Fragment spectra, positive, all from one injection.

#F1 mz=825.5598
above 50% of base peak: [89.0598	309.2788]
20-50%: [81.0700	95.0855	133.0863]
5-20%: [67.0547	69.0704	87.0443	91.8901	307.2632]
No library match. Formula: undetermined. By mass alone: 133.0863 C6H13O3+, 95.0855 C7H11+, 89.0598 C4H9O2+, 87.0443 C4H7O2+, 81.0700 C6H9+, 69.0704 C5H9+, 67.0547 C5H7+. Often a marker: 133.0863 (polyethylene glycol unit), 89.0598 (polyethylene glycol unit); isomers are possible. Retention time: 7.4 min.

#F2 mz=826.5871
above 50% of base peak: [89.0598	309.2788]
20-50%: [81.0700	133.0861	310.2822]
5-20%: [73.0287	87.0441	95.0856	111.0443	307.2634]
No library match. Formula: undetermined. By mass alone: 133.0861 C6H13O3+, 111.0443 C6H7O2+, 95.0856 C7H11+, 89.0598 C4H9O2+, 87.0441 C4H7O2+, 81.0700 C6H9+, 73.0287 C3H5O2+. Often a marker: 133.0861 (polyethylene glycol unit), 89.0598 (polyethylene glycol unit); isomers are possible. Retention time: 8.2 min.

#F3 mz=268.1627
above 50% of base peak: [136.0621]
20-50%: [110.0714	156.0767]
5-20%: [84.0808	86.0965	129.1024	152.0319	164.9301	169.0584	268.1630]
Best ion formula, uncertain: C11H23N3NaO3+. Another ion of the same compound would help confirm this. Retention time: 0.2 min.

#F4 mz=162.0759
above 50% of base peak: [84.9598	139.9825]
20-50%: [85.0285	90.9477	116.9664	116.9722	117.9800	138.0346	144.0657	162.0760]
Composition C6H12NO4+; not identified further. Some main peaks are unassigned, so the spectrum may be mixed. Retention time: 8.8 min.

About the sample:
Organism: Streptococcus mitis
MS platform: Q Exactive
Preparation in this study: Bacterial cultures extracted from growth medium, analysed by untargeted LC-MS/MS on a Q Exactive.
Material: bacterial culture
Strain: G000027165 | Streptococcus mitis bv2 F0392
Treatment: no bile acids (control)
Time: 0 h
Dataset: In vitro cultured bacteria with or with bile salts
